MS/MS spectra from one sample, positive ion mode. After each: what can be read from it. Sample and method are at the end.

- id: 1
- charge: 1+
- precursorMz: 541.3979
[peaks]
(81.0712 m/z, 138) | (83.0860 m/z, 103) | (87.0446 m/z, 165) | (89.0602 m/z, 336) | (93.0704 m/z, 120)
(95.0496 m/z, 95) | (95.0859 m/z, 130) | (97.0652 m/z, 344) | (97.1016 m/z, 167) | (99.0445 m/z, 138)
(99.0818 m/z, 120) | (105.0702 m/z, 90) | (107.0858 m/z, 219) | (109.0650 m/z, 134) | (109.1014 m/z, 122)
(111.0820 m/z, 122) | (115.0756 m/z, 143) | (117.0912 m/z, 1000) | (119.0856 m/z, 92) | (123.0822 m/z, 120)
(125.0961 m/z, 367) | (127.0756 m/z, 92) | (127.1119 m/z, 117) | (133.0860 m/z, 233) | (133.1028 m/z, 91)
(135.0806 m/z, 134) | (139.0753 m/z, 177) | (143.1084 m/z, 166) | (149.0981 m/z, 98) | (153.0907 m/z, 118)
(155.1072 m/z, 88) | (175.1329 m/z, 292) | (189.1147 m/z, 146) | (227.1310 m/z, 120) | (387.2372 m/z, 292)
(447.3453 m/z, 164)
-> Tentative formulas, best first: C26H58N2O7P+ (92% of fragment height). Low-mass fragments fit 155.1072 C9H15O2+, 135.0806 C9H11O+, 127.1119 C8H15O+, 127.0756 C7H11O2+, 119.0856 C9H11+, 117.0912 C6H13O2+, 115.0756 C6H11O2+, 109.1014 C8H13+, 109.0650 C7H9O+, 107.0858 C8H11+, 105.0702 C8H9+, 99.0445 C5H7O2+, 97.1016 C7H13+, 97.0652 C6H9O+, 95.0859 C7H11+, 95.0496 C6H7O+, 93.0704 C7H9+, 89.0602 C4H9O2+, 87.0446 C4H7O2+, 83.0860 C6H11+. tR 4.2 min.

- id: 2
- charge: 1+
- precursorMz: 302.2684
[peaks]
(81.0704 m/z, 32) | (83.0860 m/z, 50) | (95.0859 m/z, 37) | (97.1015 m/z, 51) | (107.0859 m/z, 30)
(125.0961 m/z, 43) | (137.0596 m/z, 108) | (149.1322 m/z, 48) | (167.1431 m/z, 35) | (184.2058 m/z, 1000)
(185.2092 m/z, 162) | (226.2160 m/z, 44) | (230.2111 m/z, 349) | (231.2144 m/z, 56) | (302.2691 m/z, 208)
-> Likely formula C17H35NO3 ([M+H]+, ion C17H36NO3+). Confidence 0.85. tR 4.2 min.
Peak formulas, by exact mass: 83.0860 C6H11+; 97.1015 C7H13+; 149.1322 C11H17+; 184.2058 C12H26N+; 226.2160 C14H28NO+ (C3H8O2 lost); 230.2111 C13H28NO2+ (C4H8O lost); 302.2691 C17H36NO3+ (precursor)

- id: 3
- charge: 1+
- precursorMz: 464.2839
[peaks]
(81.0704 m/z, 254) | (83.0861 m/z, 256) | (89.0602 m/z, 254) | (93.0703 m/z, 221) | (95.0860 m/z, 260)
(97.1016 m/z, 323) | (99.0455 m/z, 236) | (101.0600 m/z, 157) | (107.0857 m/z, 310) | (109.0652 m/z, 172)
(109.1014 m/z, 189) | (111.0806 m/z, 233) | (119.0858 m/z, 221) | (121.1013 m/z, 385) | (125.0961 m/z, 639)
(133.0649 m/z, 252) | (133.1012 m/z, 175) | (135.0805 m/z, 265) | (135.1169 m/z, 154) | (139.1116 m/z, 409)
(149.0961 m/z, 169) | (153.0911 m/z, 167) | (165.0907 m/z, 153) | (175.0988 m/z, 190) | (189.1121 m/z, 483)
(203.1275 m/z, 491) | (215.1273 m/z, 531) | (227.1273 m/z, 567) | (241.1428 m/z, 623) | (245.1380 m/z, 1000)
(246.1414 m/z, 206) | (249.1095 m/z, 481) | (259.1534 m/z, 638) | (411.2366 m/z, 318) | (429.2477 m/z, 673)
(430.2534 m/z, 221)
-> Tentative composition C22H42NO9+. tR 4.2 min.
Peak formulas, by exact mass: 81.0704 C6H9+; 83.0861 C6H11+; 89.0602 C4H9O2+; 93.0703 C7H9+; 95.0860 C7H11+; 97.1016 C7H13+; 101.0600 C5H9O2+; 107.0857 C8H11+; 109.0652 C7H9O+; 109.1014 C8H13+; 111.0806 C7H11O+; 119.0858 C9H11+; 121.1013 C9H13+; 133.0649 C9H9O+; 135.0805 C9H11O+; 135.1169 C10H15+; 139.1116 C9H15O+; 149.0961 C10H13O+; 153.0911 C9H13O2+; 165.0907 C10H13O2+; 175.0988 C11H13NO+•; 189.1121 C9H17O4+; 203.1275 C10H19O4+; 215.1273 C11H19O4+; 227.1273 C12H19O4+; 241.1428 C13H21O4+; 245.1380 C12H21O5+; 259.1534 C13H23O5+; 411.2366 C22H35O7+ (2 H2O + NH3 lost); 429.2477 C22H37O8+ (H2O + NH3 lost)

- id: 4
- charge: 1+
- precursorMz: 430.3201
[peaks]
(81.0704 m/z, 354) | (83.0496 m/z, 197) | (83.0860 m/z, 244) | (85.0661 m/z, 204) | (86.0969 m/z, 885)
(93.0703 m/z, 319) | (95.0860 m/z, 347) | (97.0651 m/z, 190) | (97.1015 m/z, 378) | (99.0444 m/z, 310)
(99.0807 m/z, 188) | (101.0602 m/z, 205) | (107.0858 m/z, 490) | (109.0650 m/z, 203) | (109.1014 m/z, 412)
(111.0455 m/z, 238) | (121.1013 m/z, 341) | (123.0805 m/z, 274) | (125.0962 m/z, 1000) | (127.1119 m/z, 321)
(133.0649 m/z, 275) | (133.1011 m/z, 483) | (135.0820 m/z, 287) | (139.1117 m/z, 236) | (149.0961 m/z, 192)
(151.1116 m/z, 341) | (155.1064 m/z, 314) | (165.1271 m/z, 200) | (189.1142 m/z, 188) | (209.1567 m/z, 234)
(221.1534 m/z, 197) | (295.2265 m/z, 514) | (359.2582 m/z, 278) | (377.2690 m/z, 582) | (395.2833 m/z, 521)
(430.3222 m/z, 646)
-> Mass differences fit H2O + NH3 to 395.2833. Low-mass fragments fit 127.1119 C8H15O+, 121.1013 C9H13+, 109.1014 C8H13+, 109.0650 C7H9O+, 107.0858 C8H11+, 101.0602 C5H9O2+, 99.0807 C6H11O+, 99.0444 C5H7O2+, 97.1015 C7H13+, 97.0651 C6H9O+, 95.0860 C7H11+, 93.0703 C7H9+, 86.0969 C5H12N+, 83.0860 C6H11+, 83.0496 C5H7O+, 81.0704 C6H9+. tR 4.3 min.

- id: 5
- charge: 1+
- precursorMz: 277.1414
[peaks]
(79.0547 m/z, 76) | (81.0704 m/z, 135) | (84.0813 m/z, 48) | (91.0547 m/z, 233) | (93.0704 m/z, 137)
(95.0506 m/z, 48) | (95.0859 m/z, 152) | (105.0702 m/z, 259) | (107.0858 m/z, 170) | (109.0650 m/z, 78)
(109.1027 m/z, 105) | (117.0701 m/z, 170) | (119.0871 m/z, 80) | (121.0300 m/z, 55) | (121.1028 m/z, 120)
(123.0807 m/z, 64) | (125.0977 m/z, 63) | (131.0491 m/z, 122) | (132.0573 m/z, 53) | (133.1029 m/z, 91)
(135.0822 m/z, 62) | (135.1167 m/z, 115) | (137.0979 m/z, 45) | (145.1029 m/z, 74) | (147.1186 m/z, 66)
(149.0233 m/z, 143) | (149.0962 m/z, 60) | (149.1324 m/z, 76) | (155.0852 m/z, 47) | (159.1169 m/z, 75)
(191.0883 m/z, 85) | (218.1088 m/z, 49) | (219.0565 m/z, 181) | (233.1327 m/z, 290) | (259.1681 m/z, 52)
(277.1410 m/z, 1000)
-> Low-mass fragments fit 155.0852 C12H11+, 149.1324 C11H17+, 135.1167 C10H15+, 123.0807 C8H11O+, 109.0650 C7H9O+, 107.0858 C8H11+, 105.0702 C8H9+, 95.0859 C7H11+, 93.0704 C7H9+, 91.0547 C7H7+, 84.0813 C5H10N+, 81.0704 C6H9+, 79.0547 C6H7+. tR 4.3 min.

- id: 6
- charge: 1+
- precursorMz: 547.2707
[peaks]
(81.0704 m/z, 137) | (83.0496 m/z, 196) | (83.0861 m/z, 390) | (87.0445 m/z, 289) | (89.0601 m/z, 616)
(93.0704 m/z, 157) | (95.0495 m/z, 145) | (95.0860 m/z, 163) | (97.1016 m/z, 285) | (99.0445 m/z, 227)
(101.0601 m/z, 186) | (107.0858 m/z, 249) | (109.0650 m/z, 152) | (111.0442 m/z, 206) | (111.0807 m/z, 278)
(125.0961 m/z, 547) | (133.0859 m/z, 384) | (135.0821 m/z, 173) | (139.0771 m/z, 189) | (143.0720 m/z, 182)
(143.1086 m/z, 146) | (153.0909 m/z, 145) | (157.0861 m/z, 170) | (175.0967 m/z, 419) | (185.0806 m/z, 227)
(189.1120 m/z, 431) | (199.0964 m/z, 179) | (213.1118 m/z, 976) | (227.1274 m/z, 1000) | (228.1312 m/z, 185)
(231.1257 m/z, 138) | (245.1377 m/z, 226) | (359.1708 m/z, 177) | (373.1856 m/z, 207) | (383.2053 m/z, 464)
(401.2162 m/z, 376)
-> Tentative formulas, best first: C21H43N2O14+ (100% of fragment height). Low-mass fragments fit 157.0861 C8H13O3+, 111.0807 C7H11O+, 111.0442 C6H7O2+, 109.0650 C7H9O+, 107.0858 C8H11+, 101.0601 C5H9O2+, 99.0445 C5H7O2+, 97.1016 C7H13+, 95.0860 C7H11+, 95.0495 C6H7O+, 93.0704 C7H9+, 89.0601 C4H9O2+, 87.0445 C4H7O2+, 83.0861 C6H11+, 83.0496 C5H7O+, 81.0704 C6H9+. tR 4.3 min.

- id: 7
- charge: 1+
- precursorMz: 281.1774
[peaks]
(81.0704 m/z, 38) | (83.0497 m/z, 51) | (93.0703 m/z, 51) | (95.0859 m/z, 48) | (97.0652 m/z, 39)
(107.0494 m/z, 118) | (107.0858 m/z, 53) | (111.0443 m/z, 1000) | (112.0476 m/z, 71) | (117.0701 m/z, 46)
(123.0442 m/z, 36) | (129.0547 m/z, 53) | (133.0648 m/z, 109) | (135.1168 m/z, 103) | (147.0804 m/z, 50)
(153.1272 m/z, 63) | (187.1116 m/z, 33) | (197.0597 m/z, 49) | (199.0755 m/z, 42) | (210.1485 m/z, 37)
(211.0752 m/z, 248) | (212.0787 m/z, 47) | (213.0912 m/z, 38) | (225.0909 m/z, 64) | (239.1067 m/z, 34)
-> Tentative formulas, best first: C13H29O4S+ (72% of fragment height). Low-mass fragments fit 135.1168 C10H15+, 107.0858 C8H11+, 93.0703 C7H9+. tR 4.3 min.

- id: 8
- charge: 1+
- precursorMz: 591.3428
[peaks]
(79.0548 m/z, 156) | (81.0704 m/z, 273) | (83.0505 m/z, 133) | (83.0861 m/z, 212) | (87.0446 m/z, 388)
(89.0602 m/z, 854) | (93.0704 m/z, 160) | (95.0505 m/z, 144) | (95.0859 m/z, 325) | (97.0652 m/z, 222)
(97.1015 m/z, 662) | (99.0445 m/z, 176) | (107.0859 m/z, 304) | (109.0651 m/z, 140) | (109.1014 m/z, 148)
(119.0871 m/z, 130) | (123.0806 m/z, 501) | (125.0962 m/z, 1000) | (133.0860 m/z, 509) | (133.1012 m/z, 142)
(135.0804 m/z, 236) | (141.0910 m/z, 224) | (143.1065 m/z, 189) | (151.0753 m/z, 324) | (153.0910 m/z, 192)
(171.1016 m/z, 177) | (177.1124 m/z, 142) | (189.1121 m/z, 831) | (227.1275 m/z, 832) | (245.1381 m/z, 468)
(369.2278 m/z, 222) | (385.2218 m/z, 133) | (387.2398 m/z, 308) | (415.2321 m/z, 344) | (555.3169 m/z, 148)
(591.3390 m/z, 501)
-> Low-mass fragments fit 123.0806 C8H11O+, 109.1014 C8H13+, 109.0651 C7H9O+, 107.0859 C8H11+, 99.0445 C5H7O2+, 97.1015 C7H13+, 97.0652 C6H9O+, 95.0859 C7H11+, 93.0704 C7H9+, 89.0602 C4H9O2+, 87.0446 C4H7O2+, 83.0861 C6H11+, 81.0704 C6H9+, 79.0548 C6H7+. tR 4.3 min.

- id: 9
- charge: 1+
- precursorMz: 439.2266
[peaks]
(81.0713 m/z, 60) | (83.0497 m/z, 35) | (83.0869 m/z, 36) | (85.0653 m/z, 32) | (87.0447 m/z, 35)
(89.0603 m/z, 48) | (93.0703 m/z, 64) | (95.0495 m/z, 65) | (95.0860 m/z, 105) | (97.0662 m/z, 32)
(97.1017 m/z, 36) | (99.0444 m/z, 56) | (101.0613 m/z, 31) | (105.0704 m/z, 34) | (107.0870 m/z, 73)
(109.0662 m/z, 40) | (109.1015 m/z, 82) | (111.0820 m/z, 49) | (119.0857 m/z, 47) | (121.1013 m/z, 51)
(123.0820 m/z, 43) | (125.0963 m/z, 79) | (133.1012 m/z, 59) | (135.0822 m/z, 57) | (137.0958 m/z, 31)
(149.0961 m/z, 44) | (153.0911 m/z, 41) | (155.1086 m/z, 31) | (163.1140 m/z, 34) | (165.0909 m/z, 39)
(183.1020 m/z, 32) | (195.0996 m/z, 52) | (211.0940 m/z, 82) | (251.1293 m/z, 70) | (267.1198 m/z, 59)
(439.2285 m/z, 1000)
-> Low-mass fragments fit 121.1013 C9H13+, 119.0857 C9H11+, 109.1015 C8H13+, 105.0704 C8H9+, 99.0444 C5H7O2+, 97.1017 C7H13+, 95.0860 C7H11+, 95.0495 C6H7O+, 93.0703 C7H9+, 89.0603 C4H9O2+, 87.0447 C4H7O2+, 85.0653 C5H9O+, 83.0497 C5H7O+. tR 4.3 min.

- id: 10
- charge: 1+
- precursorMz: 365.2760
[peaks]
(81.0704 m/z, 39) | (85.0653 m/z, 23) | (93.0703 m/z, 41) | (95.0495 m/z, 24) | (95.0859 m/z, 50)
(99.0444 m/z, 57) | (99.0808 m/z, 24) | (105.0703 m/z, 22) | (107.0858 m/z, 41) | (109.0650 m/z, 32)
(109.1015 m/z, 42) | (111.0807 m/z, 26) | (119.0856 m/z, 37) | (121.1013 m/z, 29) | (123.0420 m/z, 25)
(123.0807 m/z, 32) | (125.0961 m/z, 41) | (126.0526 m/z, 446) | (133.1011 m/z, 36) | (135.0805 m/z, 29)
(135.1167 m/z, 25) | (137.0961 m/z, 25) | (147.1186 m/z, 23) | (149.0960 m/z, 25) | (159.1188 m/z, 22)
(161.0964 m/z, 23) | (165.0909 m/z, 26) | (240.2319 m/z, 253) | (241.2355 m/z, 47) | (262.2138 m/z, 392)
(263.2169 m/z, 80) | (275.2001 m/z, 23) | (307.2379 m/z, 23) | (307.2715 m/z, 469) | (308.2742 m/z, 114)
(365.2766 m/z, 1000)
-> [M+Na]+ of C19H38N2O3; probably Lauramidopropyl betaine, CCCCCCCCCCCC(=O)NCCC[N+](C)(C)CC(=O)[O-] or a near isomer. Confidence 0.83. tR 4.3 min.
Chance of each structure for C19H38N2O3 [M+Na]+: Lauramidopropyl betaine, CCCCCCCCCCCC(=O)NCCC[N+](C)(C)CC(=O)[O-], p=83%; not listed, p=17%
Peak formulas, by exact mass: 81.0704 C6H9+; 85.0653 C5H9O+; 93.0703 C7H9+; 95.0495 C6H7O+; 95.0859 C7H11+; 99.0444 C5H7O2+; 99.0808 C6H11O+; 105.0703 C8H9+; 107.0858 C8H11+; 109.0650 C7H9O+; 109.1015 C8H13+; 111.0807 C7H11O+; 119.0856 C9H11+; 121.1013 C9H13+; 123.0420 C5H8NaO2+; 123.0807 C8H11O+; 126.0526 C4H9NNaO2+; 135.0805 C9H11O+; 135.1167 C10H15+; 137.0961 C9H13O+; 149.0960 C10H13O+; 161.0964 C11H13O+; 165.0909 C10H13O2+; 240.2319 C15H30NO+; 262.2138 C15H29NNaO+; 307.2715 C17H36N2NaO+ (C2H2O2 lost); 365.2766 C19H38N2NaO3+ (precursor)

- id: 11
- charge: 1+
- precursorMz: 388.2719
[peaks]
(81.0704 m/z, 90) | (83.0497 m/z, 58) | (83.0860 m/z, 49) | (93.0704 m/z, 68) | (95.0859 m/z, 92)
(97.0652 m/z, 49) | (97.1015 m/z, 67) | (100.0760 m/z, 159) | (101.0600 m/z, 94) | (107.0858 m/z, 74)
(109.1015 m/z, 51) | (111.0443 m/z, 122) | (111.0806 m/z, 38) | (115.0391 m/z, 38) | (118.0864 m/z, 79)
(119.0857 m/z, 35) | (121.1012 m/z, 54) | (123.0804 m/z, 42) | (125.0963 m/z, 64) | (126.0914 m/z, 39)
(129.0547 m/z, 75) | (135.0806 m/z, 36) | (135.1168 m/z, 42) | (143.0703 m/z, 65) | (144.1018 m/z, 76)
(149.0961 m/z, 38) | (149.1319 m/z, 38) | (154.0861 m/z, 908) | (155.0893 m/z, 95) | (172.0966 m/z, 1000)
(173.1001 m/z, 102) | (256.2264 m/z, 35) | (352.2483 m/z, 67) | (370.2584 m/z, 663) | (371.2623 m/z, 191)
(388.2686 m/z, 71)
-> Low-mass fragments fit 121.1012 C9H13+, 118.0864 C5H12NO2+, 111.0443 C6H7O2+, 109.1015 C8H13+, 107.0858 C8H11+, 101.0600 C5H9O2+, 100.0760 C5H10NO+, 97.1015 C7H13+, 95.0859 C7H11+, 93.0704 C7H9+, 83.0497 C5H7O+, 81.0704 C6H9+. tR 4.3 min.

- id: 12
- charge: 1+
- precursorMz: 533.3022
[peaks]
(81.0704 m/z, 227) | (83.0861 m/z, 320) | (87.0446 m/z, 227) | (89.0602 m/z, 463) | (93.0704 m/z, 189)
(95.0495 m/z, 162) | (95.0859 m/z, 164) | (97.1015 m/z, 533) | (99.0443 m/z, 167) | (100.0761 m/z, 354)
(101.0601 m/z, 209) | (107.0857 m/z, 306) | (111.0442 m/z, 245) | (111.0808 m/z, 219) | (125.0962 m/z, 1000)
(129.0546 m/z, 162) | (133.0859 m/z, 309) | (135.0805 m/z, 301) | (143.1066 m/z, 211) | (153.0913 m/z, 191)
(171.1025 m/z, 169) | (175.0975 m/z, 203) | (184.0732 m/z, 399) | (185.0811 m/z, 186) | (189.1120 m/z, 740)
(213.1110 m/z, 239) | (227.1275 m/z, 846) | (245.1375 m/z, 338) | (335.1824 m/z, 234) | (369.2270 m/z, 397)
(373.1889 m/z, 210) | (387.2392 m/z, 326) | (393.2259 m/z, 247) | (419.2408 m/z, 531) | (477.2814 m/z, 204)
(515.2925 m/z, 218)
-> Mass differences fit H2O to 515.2925. Low-mass fragments fit 171.1025 C9H15O3+, 111.0808 C7H11O+, 111.0442 C6H7O2+, 107.0857 C8H11+, 101.0601 C5H9O2+, 100.0761 C5H10NO+, 99.0443 C5H7O2+, 97.1015 C7H13+, 95.0859 C7H11+, 95.0495 C6H7O+, 93.0704 C7H9+, 89.0602 C4H9O2+, 87.0446 C4H7O2+, 83.0861 C6H11+, 81.0704 C6H9+. tR 4.3 min.

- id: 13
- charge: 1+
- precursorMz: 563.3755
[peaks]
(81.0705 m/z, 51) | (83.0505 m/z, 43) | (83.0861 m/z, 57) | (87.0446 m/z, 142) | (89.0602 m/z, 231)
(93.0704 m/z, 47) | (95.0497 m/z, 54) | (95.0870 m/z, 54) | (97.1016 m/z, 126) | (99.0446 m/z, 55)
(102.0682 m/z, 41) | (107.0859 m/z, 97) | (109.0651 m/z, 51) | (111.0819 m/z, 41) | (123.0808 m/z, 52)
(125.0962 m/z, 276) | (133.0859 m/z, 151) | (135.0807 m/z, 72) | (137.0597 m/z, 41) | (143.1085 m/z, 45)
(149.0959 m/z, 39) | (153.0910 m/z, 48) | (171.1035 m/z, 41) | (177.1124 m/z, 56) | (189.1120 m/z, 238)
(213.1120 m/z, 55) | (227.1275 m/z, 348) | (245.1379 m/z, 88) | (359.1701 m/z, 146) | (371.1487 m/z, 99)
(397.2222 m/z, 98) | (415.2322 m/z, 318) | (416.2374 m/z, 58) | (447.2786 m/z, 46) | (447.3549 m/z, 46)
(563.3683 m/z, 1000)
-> Low-mass fragments fit 135.0807 C9H11O+, 123.0808 C8H11O+, 109.0651 C7H9O+, 107.0859 C8H11+, 99.0446 C5H7O2+, 97.1016 C7H13+, 95.0497 C6H7O+, 93.0704 C7H9+, 89.0602 C4H9O2+, 87.0446 C4H7O2+, 83.0861 C6H11+, 81.0705 C6H9+. tR 4.3 min.

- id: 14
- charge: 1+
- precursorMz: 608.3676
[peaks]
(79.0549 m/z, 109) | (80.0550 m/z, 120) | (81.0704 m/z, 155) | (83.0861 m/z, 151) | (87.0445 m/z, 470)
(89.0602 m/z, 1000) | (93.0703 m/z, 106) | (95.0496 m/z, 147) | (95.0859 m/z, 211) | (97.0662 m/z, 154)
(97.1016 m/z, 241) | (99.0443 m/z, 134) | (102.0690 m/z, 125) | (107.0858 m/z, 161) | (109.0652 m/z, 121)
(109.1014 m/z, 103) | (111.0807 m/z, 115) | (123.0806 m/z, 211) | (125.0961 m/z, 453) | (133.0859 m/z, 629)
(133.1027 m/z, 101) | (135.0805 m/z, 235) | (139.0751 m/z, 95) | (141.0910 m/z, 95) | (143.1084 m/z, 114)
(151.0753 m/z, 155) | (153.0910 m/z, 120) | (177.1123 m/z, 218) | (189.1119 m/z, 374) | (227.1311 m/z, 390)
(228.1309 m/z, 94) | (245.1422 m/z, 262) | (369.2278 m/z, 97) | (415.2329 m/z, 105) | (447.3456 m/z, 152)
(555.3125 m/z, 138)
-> Low-mass fragments fit 123.0806 C8H11O+, 111.0807 C7H11O+, 109.1014 C8H13+, 109.0652 C7H9O+, 107.0858 C8H11+, 99.0443 C5H7O2+, 97.1016 C7H13+, 95.0859 C7H11+, 95.0496 C6H7O+, 93.0703 C7H9+, 89.0602 C4H9O2+, 87.0445 C4H7O2+, 83.0861 C6H11+, 81.0704 C6H9+, 79.0549 C6H7+. tR 4.3 min.

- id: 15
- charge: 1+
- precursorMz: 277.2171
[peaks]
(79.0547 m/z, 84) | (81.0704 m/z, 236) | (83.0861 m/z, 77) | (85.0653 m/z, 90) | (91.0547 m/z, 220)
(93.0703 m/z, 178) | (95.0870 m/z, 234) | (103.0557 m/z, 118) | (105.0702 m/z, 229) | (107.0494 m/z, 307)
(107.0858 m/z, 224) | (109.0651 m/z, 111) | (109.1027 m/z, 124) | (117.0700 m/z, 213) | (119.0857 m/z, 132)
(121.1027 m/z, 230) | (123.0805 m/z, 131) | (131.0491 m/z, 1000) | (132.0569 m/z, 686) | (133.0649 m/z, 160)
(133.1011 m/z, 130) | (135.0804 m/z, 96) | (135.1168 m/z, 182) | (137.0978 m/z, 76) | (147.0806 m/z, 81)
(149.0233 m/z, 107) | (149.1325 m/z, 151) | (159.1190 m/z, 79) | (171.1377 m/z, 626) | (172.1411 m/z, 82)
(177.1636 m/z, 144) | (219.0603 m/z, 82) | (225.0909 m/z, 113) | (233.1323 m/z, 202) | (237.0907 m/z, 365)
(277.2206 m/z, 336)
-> Ion formula C18H29O2+; adduct and structure open. A better scan would help confirm this. Confidence 0.93. tR 4.3 min.
Peak formulas, by exact mass: 79.0547 C6H7+; 81.0704 C6H9+; 83.0861 C6H11+; 85.0653 C5H9O+; 91.0547 C7H7+; 93.0703 C7H9+; 105.0702 C8H9+; 107.0494 C7H7O+; 107.0858 C8H11+; 109.0651 C7H9O+; 117.0700 C9H9+; 119.0857 C9H11+; 123.0805 C8H11O+; 131.0491 C9H7O+; 132.0569 C9H8O+•; 133.0649 C9H9O+; 135.0804 C9H11O+; 135.1168 C10H15+; 147.0806 C10H11O+; 149.1325 C11H17+; 171.1377 C10H19O2+; 177.1636 C13H21+

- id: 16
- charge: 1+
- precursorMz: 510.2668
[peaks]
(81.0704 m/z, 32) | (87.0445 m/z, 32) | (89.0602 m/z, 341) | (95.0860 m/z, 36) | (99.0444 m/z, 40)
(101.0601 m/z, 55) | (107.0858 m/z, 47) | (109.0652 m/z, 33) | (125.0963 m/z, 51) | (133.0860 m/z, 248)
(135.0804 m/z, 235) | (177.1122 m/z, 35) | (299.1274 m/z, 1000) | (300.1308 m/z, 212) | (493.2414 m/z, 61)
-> Low-mass fragments fit 101.0601 C5H9O2+, 89.0602 C4H9O2+. tR 4.3 min.

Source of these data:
Listed for the study as a whole: Homo sapiens, environmental samples
Instrument: Orbitrap (Q-Exactive)
Preparation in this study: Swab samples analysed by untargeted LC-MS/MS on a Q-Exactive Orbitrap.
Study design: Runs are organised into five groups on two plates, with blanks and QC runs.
Sample metadata: material: swab
Repository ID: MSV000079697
